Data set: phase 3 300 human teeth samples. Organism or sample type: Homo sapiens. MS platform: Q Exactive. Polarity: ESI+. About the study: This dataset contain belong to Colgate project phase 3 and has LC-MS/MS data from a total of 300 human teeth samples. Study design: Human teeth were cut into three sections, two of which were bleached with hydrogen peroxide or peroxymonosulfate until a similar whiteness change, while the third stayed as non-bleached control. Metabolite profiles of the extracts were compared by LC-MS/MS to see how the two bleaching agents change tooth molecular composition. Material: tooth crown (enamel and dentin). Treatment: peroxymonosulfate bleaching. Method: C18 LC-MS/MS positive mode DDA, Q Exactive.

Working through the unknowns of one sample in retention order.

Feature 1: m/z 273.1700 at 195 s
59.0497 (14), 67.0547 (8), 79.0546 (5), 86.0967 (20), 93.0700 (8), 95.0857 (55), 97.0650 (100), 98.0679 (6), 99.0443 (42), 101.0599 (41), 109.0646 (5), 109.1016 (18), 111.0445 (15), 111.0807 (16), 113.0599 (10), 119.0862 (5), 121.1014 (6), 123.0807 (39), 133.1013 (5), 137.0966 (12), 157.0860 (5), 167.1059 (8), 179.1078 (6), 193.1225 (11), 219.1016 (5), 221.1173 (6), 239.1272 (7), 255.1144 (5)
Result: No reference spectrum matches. Formula: undetermined. Low-mass fragments fit 137.0966 C9H13O+, 123.0807 C8H11O+, 121.1014 C9H13+, 113.0599 C6H9O2+, 111.0807 C7H11O+, 111.0445 C6H7O2+, 109.1016 C8H13+, 109.0646 C7H9O+, 101.0599 C5H9O2+, 99.0443 C5H7O2+, 97.0650 C6H9O+, 95.0857 C7H11+, 93.0700 C7H9+, 86.0967 C5H12N+, 67.0547 C5H7+, 59.0497 C3H7O+.

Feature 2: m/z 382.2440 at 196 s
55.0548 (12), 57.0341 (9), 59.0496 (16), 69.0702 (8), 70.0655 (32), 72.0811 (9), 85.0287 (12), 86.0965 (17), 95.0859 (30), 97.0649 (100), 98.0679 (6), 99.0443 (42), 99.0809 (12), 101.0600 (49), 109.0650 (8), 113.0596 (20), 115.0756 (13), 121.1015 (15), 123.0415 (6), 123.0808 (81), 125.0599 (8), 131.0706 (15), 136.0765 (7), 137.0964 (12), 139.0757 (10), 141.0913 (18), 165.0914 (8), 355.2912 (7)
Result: Tentative composition C17H36NO8+.
Annotated peaks: 55.0548: C4H7+ | 57.0341: C3H5O+ | 59.0496: C3H7O+ | 69.0702: C5H9+ | 85.0287: C4H5O2+ | 95.0859: C7H11+ | 97.0649: C6H9O+ | 99.0443: C5H7O2+ | 99.0809: C6H11O+ | 101.0600: C5H9O2+ | 109.0650: C7H9O+ | 113.0596: C6H9O2+ | 115.0756: C6H11O2+ | 121.1015: C9H13+ | 123.0808: C8H11O+ | 125.0599: C7H9O2+ | 131.0706: C6H11O3+ | 137.0964: C9H13O+ | 139.0757: C8H11O2+ | 141.0913: C8H13O2+ | 165.0914: C10H13O2+

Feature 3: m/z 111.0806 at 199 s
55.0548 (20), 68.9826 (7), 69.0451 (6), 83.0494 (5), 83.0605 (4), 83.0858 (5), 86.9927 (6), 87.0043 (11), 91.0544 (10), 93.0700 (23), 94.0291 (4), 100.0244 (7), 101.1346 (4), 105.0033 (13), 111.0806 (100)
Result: Composition C7H11O+; not identified further.

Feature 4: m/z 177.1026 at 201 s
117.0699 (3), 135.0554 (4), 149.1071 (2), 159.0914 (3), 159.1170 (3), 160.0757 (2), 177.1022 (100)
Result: Ion C10H13N2O+, likely [M+H]+ of C10H12N2O; structure open.
Annotated peaks: 117.0699: C9H9+ (loss of CH4N2O) | 135.0554: C7H7N2O+ (loss of C3H6) | 149.1071: C9H13N2+ (loss of CO) | 159.0914: C10H11N2+ (loss of H2O) | 160.0757: C10H10NO+ (loss of NH3) | 177.1022: C10H13N2O+ precursor

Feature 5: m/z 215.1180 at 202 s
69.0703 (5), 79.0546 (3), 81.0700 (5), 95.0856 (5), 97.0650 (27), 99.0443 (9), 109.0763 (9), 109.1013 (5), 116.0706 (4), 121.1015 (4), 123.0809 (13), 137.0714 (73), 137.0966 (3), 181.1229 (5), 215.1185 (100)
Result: [M+H]+ of C13H14N2O; a weak lead is Butrepyrazinone, Cc1nc(Cc2ccccc2)c(=O)[nH]c1C or something close to it.
Annotated peaks: 69.0703: C5H9+ | 79.0546: C6H7+ | 81.0700: C6H9+ | 95.0856: C7H11+ | 97.0650: C6H9O+ | 109.0763: C6H9N2+ | 121.1015: C9H13+ (loss of C4H2N2O) | 123.0809: C8H11O+ (loss of C5H4N2) | 137.0714: C7H9N2O+ (loss of C6H6) | 137.0966: C9H13O+ (loss of C4H2N2) | 215.1185: C13H15N2O+ precursor
Ranked candidates for C13H14N2O [M+H]+: Butrepyrazinone, Cc1nc(Cc2ccccc2)c(=O)[nH]c1C (39%) | 5-benzyl-4,6-dimethyl-1H-pyrimidin-2-one, Cc1nc(=O)[nH]c(C)c1Cc1ccccc1 (4%) | not listed (57%)

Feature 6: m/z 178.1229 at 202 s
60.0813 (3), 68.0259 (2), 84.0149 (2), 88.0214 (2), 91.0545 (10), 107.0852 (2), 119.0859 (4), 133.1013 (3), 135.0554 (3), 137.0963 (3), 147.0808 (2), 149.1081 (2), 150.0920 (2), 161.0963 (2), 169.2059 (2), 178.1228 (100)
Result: Ion C11H16NO+, likely [M+H]+ of C11H15NO; structure open.
Annotated peaks: 60.0813: C3H10N+ | 91.0545: C7H7+ (loss of C4H9NO) | 107.0852: C8H11+ (loss of C3H5NO) | 119.0859: C9H11+ (loss of C2H5NO) | 133.1013: C10H13+ (loss of CH3NO) | 137.0963: C9H13O+ (loss of C2H3N) | 147.0808: C10H11O+ (loss of CH5N) | 150.0920: C9H12NO+ (loss of C2H4) | 161.0963: C11H13O+ (loss of NH3) | 178.1228: C11H16NO+ precursor
Ranked candidates for C11H15NO [M+H]+: 2-phenyl-N-propylacetamide, CCCNC(=O)Cc1ccccc1 (19%) | CC(=O)NC(C)Cc1ccccc1 (4%) | not listed (77%)

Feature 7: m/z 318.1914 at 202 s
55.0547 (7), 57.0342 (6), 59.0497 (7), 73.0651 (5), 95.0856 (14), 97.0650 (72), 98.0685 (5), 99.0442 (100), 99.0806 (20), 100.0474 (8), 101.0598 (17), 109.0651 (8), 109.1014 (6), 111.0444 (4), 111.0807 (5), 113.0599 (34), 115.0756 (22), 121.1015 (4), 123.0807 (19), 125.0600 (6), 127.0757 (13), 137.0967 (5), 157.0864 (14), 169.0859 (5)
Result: Ion C15H28NO6+, likely [M+NH4]+ of C15H24O6; structure open.
Annotated peaks: 55.0547: C4H7+ | 57.0342: C3H5O+ | 59.0497: C3H7O+ | 73.0651: C4H9O+ | 95.0856: C7H11+ | 97.0650: C6H9O+ | 99.0442: C5H7O2+ | 99.0806: C6H11O+ | 101.0598: C5H9O2+ | 109.0651: C7H9O+ | 109.1014: C8H13+ | 111.0444: C6H7O2+ | 111.0807: C7H11O+ | 113.0599: C6H9O2+ | 115.0756: C6H11O2+ | 121.1015: C9H13+ | 123.0807: C8H11O+ | 125.0600: C7H9O2+ | 127.0757: C7H11O2+ | 137.0967: C9H13O+ | 157.0864: C8H13O3+ | 169.0859: C9H13O3+
Ranked candidates for C15H24O6 [M+NH4]+: CC=COC1C(C2COC(C)(C)O2)OC2OC(C)(C)OC21 (11%) | not listed (89%)

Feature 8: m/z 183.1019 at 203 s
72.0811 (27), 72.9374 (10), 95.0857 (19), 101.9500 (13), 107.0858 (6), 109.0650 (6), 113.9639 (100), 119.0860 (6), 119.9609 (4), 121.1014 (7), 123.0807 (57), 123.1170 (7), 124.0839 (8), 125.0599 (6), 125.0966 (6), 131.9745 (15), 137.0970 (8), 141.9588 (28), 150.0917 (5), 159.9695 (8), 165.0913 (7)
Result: Ion C10H15O3+, likely [M+H]+ of C10H14O3; structure open. Much of the strong signal is not assigned to this ion.

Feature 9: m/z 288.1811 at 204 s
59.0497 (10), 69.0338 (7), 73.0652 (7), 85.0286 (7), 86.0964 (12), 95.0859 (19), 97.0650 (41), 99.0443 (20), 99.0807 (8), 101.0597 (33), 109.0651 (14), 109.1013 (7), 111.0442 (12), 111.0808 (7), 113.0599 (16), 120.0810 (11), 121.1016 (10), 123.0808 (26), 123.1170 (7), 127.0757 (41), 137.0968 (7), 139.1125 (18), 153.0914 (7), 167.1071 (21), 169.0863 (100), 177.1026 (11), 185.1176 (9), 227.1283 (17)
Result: Ion C14H26NO5+, likely [M+NH4]+ of C14H22O5; structure open.
Annotated peaks: 59.0497: C3H7O+ | 69.0338: C4H5O+ | 73.0652: C4H9O+ | 85.0286: C4H5O2+ | 95.0859: C7H11+ | 97.0650: C6H9O+ | 99.0443: C5H7O2+ | 99.0807: C6H11O+ | 101.0597: C5H9O2+ | 109.0651: C7H9O+ | 109.1013: C8H13+ | 111.0442: C6H7O2+ | 111.0808: C7H11O+ | 113.0599: C6H9O2+ | 121.1016: C9H13+ | 123.0808: C8H11O+ | 123.1170: C9H15+ | 127.0757: C7H11O2+ | 137.0968: C9H13O+ | 139.1125: C9H15O+ | 153.0914: C9H13O2+ | 167.1071: C10H15O2+ | 169.0863: C9H13O3+ | 185.1176: C10H17O3+ | 227.1283: C12H19O4+ (loss of C2H7NO)

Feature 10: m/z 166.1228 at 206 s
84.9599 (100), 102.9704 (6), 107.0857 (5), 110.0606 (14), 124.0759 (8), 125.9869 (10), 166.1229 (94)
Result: Tentative composition C10H16NO+.

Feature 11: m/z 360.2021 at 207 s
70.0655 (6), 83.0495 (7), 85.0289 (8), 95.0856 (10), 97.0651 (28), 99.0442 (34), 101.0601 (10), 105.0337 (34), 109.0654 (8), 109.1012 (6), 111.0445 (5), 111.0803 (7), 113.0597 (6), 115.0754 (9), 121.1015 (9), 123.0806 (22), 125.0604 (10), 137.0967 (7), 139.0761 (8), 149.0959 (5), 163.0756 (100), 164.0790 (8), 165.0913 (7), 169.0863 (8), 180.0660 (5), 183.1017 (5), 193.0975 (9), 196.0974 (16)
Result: Tentative composition C17H30NO7+. The call may need more than this one scan.
Annotated peaks: 70.0655: C4H8N+ | 83.0495: C5H7O+ | 85.0289: C4H5O2+ | 95.0856: C7H11+ | 97.0651: C6H9O+ | 99.0442: C5H7O2+ | 101.0601: C5H9O2+ | 105.0337: C7H5O+ | 109.0654: C7H9O+ | 109.1012: C8H13+ | 111.0445: C6H7O2+ | 111.0803: C7H11O+ | 113.0597: C6H9O2+ | 115.0754: C6H11O2+ | 121.1015: C9H13+ | 123.0806: C8H11O+ | 125.0604: C7H9O2+ | 137.0967: C9H13O+ | 139.0761: C8H11O2+ | 149.0959: C10H13O+ | 163.0756: C10H11O2+ | 165.0913: C10H13O2+ | 169.0863: C9H13O3+ | 180.0660: C9H10NO3+ | 183.1017: C10H15O3+ | 196.0974: C10H14NO3+

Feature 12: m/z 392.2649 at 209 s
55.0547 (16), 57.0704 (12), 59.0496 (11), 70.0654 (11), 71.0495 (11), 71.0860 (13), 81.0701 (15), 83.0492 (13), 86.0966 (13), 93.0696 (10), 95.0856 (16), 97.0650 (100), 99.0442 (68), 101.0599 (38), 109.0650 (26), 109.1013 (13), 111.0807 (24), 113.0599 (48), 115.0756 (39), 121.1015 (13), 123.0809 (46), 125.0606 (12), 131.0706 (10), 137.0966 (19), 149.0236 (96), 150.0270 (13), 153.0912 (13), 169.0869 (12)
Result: Ion C19H38NO7+, likely [M+NH4]+ of C19H34O7; structure open.
Annotated peaks: 55.0547: C4H7+ | 57.0704: C4H9+ | 59.0496: C3H7O+ | 71.0495: C4H7O+ | 71.0860: C5H11+ | 81.0701: C6H9+ | 83.0492: C5H7O+ | 93.0696: C7H9+ | 95.0856: C7H11+ | 97.0650: C6H9O+ | 99.0442: C5H7O2+ | 101.0599: C5H9O2+ | 109.0650: C7H9O+ | 109.1013: C8H13+ | 111.0807: C7H11O+ | 113.0599: C6H9O2+ | 115.0756: C6H11O2+ | 121.1015: C9H13+ | 123.0809: C8H11O+ | 125.0606: C7H9O2+ | 131.0706: C6H11O3+ | 137.0966: C9H13O+ | 149.0236: C8H5O3+ | 153.0912: C9H13O2+ | 169.0869: C9H13O3+

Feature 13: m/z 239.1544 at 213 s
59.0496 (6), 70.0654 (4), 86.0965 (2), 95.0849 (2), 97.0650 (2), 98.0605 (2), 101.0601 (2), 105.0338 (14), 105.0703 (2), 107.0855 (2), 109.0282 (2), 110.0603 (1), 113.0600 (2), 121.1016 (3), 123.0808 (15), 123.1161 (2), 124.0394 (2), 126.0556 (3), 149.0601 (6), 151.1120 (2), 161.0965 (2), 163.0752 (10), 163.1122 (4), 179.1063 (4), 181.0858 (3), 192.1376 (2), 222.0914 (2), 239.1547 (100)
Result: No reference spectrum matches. Formula: undetermined. Low-mass fragments fit 107.0855 C8H11+, 105.0703 C8H9+, 86.0965 C5H12N+, 59.0496 C3H7O+.

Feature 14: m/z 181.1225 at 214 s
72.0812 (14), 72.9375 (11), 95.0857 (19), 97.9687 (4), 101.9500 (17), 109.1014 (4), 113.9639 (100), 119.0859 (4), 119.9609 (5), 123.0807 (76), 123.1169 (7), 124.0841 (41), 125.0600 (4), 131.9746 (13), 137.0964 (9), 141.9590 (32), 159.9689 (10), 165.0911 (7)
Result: Composition C11H17O2+; not identified further. This scan alone may not settle the call. Much of the strong signal is not assigned to this ion.

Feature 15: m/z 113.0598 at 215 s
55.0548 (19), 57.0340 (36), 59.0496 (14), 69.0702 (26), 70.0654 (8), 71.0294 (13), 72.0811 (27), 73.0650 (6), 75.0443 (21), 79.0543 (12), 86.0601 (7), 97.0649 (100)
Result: Composition C6H9O2+; not identified further.

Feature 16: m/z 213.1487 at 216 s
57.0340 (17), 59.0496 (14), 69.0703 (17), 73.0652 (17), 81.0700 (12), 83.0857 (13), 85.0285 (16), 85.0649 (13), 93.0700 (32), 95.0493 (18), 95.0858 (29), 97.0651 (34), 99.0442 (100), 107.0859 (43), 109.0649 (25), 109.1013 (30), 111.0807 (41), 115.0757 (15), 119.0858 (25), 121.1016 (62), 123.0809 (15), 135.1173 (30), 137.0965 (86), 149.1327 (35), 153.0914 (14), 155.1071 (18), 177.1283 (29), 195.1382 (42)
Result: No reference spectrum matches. Formula: undetermined. Mass differences fit H2O to 195.1382, 2 H2O to 177.1283, CH2O2 + H2O to 149.1327. Low-mass fragments fit 155.1071 C9H15O2+, 153.0914 C9H13O2+, 149.1327 C11H17+, 137.0965 C9H13O+, 135.1173 C10H15+, 123.0809 C8H11O+, 121.1016 C9H13+, 115.0757 C6H11O2+, 111.0807 C7H11O+, 109.1013 C8H13+, 109.0649 C7H9O+, 107.0859 C8H11+, 99.0442 C5H7O2+, 97.0651 C6H9O+, 95.0858 C7H11+, 95.0493 C6H7O+, 93.0700 C7H9+, 85.0649 C5H9O+, 85.0285 C4H5O2+, 83.0857 C6H11+, 81.0700 C6H9+, 73.0652 C4H9O+, 69.0703 C5H9+, 59.0496 C3H7O+, 57.0340 C3H5O+.

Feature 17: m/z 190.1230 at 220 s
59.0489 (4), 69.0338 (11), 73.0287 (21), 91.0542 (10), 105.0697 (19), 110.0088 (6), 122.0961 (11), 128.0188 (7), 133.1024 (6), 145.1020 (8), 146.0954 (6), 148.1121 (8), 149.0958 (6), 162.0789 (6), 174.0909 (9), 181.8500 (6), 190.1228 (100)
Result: Composition C12H16NO+; not identified further. This scan alone may not settle the call.
Annotated peaks: 59.0489: C3H7O+ | 69.0338: C4H5O+ | 91.0542: C7H7+ (loss of C5H9NO) | 105.0697: C8H9+ (loss of C4H7NO) | 122.0961: C8H12N+ (loss of C4H4O) | 133.1024: C10H13+ (loss of C2H3NO) | 145.1020: C11H13+ (loss of CH3NO) | 148.1121: C10H14N+ (loss of C2H2O) | 149.0958: C10H13O+ (loss of C2H3N) | 174.0909: C11H12NO+ (loss of CH4) | 190.1228: C12H16NO+ precursor

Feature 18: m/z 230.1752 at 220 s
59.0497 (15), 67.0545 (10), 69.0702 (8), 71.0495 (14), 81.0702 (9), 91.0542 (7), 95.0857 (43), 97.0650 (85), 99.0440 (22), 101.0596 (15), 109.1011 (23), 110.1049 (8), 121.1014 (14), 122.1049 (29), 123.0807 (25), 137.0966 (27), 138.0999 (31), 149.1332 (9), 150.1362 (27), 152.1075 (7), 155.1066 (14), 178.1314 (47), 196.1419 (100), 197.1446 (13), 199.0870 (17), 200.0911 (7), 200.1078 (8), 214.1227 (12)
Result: Ion C12H24NO3+, likely [M+NH4]+ of C12H20O3; structure open.
Annotated peaks: 59.0497: C3H7O+ | 67.0545: C5H7+ | 69.0702: C5H9+ | 71.0495: C4H7O+ | 81.0702: C6H9+ | 91.0542: C7H7+ | 95.0857: C7H11+ | 97.0650: C6H9O+ | 99.0440: C5H7O2+ | 101.0596: C5H9O2+ | 109.1011: C8H13+ | 121.1014: C9H13+ | 123.0807: C8H11O+ | 137.0966: C9H13O+ (loss of C3H11NO2) | 149.1332: C11H17+ (loss of CH7NO3) | 152.1075: C9H14NO+ (loss of C3H10O2) | 155.1066: C9H15O2+ (loss of C3H9NO)

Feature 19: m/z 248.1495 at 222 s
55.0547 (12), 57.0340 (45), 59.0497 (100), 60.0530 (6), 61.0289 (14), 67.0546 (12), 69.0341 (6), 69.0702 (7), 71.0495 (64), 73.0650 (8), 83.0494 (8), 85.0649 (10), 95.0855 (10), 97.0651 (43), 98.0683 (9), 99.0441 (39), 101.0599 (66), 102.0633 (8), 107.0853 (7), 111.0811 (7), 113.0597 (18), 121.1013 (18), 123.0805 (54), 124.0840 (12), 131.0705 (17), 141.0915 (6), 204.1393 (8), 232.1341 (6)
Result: Ion C11H22NO5+, likely [M+NH4]+ of C11H18O5; structure open.
Annotated peaks: 55.0547: C4H7+ | 57.0340: C3H5O+ | 59.0497: C3H7O+ | 61.0289: C2H5O2+ | 67.0546: C5H7+ | 69.0341: C4H5O+ | 69.0702: C5H9+ | 71.0495: C4H7O+ | 73.0650: C4H9O+ | 83.0494: C5H7O+ | 85.0649: C5H9O+ | 95.0855: C7H11+ | 97.0651: C6H9O+ | 99.0441: C5H7O2+ | 101.0599: C5H9O2+ | 107.0853: C8H11+ | 111.0811: C7H11O+ | 113.0597: C6H9O2+ | 121.1013: C9H13+ | 123.0805: C8H11O+ | 131.0705: C6H11O3+ | 141.0915: C8H13O2+
